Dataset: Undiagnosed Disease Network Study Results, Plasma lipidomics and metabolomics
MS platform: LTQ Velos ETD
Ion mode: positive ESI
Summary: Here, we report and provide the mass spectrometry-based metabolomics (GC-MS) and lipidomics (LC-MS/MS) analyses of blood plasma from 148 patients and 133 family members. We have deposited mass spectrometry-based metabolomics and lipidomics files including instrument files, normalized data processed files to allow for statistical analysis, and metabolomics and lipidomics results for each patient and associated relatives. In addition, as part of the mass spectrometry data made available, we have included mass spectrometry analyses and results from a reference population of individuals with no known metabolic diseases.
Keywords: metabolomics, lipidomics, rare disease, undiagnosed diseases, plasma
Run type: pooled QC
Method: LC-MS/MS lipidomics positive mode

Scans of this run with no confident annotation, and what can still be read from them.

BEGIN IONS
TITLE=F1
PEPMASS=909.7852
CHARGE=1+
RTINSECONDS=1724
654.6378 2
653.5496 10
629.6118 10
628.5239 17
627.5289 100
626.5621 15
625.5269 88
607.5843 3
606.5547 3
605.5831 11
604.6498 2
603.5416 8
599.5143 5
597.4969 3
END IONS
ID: Composition C57H106NaO6+; not identified further. A better scan would help confirm this.

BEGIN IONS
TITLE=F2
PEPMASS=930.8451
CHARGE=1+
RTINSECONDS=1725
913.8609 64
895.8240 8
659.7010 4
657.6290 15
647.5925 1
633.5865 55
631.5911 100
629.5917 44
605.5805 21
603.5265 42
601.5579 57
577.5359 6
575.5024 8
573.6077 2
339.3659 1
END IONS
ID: Composition C59H112NO6+; not identified further.

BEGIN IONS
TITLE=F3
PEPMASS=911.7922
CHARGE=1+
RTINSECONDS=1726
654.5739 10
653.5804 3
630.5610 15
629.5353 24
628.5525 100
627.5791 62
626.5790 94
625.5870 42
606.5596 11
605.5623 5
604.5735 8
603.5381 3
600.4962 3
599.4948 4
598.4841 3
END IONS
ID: Tentative composition C57H106NaO6+. The selected precursor is its M+2 isotope peak.

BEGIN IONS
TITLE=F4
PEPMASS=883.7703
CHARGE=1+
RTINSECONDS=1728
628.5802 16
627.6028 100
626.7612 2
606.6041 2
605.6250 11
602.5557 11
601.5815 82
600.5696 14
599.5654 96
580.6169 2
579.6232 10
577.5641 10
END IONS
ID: Composition C55H104NaO6+; not identified further. A better scan would help confirm this.

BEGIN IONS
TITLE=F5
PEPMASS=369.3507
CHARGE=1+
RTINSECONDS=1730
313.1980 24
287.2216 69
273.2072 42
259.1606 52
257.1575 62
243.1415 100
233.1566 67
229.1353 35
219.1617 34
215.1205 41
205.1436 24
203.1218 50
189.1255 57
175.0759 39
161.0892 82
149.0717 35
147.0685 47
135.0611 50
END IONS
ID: Composition C27H45+; not identified further. A better scan would help confirm this. Some main peaks are unassigned, so the spectrum may be mixed.

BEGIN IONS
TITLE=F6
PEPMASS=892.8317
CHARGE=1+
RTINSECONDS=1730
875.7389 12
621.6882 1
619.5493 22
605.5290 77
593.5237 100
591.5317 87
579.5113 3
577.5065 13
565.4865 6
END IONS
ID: Composition C56H110NO6+; not identified further. A better scan would help confirm this. Some main peaks are unassigned, so the spectrum may be mixed.

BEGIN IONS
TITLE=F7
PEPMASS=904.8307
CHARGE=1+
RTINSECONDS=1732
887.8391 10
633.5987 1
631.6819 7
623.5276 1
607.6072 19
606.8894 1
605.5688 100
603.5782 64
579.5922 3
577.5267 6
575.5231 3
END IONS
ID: Tentative composition C57H110NO6+.

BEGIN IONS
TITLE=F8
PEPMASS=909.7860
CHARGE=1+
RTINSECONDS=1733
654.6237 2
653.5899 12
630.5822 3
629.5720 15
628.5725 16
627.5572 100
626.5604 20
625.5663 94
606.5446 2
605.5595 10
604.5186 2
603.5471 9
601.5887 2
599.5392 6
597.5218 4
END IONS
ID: C57H106NaO6+; most likely C57H106O6 as [M+Na]+. No structure assigned. Likely class: Glycerolipids. A better scan would help confirm this.
Peak formulas, by exact mass: 629.5720: C38H77O6+; 627.5572: C38H75O6+; 603.5471: C41H72NaO+; 599.5392: C40H71O3+

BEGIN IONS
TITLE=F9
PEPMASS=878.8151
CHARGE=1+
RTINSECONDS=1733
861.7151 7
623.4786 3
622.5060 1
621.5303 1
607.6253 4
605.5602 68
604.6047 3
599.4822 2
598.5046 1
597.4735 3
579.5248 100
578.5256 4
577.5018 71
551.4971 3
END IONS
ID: Composition C55H108NO6+; not identified further.

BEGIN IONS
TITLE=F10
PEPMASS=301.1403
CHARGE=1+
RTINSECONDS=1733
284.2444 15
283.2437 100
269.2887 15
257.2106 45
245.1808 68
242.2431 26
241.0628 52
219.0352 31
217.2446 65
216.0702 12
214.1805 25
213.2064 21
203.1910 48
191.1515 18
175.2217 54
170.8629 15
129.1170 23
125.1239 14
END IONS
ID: Composition C16H22NaO4+; not identified further. A better scan would help confirm this.

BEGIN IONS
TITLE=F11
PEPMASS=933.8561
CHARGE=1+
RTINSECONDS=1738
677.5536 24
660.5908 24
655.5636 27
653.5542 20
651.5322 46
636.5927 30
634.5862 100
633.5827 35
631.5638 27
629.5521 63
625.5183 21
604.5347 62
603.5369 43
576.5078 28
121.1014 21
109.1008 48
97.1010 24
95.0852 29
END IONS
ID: Tentative composition C58H113N2O6+. A better scan would help confirm this.

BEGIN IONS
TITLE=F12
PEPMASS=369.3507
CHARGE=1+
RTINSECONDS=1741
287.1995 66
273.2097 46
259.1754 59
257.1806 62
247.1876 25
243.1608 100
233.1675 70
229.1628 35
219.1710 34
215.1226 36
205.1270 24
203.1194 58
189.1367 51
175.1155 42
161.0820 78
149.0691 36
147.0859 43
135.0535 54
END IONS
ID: Composition C27H45+; not identified further. A better scan would help confirm this. Some main peaks are unassigned, so the spectrum may be mixed.

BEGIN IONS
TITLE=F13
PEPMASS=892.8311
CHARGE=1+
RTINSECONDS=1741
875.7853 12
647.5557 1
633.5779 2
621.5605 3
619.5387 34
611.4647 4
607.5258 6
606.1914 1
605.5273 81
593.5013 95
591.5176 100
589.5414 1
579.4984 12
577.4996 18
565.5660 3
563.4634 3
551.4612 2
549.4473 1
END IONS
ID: Composition C56H110NO6+; not identified further. A better scan would help confirm this.

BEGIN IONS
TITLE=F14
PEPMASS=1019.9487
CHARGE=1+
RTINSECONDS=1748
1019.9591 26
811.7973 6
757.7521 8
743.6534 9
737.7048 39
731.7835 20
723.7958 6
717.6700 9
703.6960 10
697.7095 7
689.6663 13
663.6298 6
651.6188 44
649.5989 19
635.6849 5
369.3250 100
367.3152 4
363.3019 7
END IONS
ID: Tentative composition C72H123O2+. A better scan would help confirm this. Some main peaks are unassigned, so the spectrum may be mixed.

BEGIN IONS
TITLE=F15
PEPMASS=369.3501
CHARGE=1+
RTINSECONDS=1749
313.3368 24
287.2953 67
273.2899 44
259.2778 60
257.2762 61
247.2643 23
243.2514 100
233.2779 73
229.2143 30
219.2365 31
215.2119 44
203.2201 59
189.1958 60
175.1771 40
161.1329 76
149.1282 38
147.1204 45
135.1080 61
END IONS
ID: Tentative composition C27H45+. A better scan would help confirm this. Some main peaks are unassigned, so the spectrum may be mixed.

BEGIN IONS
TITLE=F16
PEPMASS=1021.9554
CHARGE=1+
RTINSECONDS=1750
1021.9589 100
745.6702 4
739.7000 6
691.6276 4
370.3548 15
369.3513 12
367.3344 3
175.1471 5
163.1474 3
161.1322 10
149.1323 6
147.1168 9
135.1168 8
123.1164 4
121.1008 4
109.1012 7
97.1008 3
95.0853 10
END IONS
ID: Tentative composition C72H123O2+. The selected precursor is its M+2 isotope peak.

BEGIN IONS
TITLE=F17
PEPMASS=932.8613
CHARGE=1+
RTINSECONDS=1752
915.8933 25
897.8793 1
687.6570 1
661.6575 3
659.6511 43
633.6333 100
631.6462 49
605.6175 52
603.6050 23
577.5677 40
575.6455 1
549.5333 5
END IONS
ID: Composition C59H114NO6+; not identified further. A better scan would help confirm this.

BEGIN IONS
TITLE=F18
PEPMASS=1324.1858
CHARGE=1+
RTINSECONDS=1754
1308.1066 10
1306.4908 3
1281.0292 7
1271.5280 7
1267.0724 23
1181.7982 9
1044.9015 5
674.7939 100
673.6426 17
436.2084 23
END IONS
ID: Composition C90H156NaO4+; not identified further. Another ion of the same compound would help confirm this. Some main peaks are unassigned, so the spectrum may be mixed.

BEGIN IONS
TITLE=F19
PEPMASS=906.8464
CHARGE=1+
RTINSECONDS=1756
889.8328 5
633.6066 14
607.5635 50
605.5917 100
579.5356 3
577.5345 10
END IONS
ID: Composition C57H112NO6+; not identified further. A better scan would help confirm this.

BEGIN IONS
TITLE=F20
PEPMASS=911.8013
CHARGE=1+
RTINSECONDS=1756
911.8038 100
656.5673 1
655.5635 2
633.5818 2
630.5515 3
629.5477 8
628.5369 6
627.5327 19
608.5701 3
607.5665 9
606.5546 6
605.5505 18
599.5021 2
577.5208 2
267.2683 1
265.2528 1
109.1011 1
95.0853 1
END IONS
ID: C57H108NaO6+; most likely C57H108O6 as [M+Na]+. No structure assigned. Likely class: Glycerolipids.
Peak formulas, by exact mass: 911.8038: C57H108NaO6+ (precursor); 655.5635: C41H76NaO4+; 633.5818: C41H77O4+; 627.5327: C39H72NaO4+; 607.5665: C39H75O4+; 605.5505: C39H73O4+; 599.5021: C37H68NaO4+; 267.2683: C18H35O+; 265.2528: C18H33O+; 109.1011: C8H13+; 95.0853: C7H11+

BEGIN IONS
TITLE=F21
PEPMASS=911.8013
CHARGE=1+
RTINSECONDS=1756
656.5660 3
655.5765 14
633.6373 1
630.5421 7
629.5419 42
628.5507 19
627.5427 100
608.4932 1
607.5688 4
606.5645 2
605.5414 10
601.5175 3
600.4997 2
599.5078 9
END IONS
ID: Composition C57H108NaO6+; not identified further. A better scan would help confirm this.

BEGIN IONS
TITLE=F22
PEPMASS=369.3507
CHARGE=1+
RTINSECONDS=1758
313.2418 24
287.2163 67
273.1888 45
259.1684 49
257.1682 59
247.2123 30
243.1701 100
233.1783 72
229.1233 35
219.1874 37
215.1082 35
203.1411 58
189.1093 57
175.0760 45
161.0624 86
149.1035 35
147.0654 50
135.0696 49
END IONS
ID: Composition C27H45+; not identified further. A better scan would help confirm this. Some main peaks are unassigned, so the spectrum may be mixed.

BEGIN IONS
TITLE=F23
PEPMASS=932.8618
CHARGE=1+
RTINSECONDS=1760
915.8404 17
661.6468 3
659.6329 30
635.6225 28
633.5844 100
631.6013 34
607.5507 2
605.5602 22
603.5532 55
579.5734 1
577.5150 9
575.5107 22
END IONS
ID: Composition C59H114NO6+; not identified further. A better scan would help confirm this.

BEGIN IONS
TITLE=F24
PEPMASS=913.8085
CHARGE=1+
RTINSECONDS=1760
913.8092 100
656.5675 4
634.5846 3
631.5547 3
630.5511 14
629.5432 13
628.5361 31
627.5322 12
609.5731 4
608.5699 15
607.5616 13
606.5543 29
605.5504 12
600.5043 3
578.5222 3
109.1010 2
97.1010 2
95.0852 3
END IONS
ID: Fragments with one fitting formula: 109.1010 C8H13+, 97.1010 C7H13+, 95.0852 C7H11+. No confident formula. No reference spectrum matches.

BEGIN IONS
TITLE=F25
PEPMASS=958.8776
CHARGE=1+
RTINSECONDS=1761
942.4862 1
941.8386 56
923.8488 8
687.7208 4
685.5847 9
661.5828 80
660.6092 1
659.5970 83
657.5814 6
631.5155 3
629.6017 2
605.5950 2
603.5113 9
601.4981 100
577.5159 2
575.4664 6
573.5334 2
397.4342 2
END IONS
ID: Composition C61H116NO6+; not identified further.
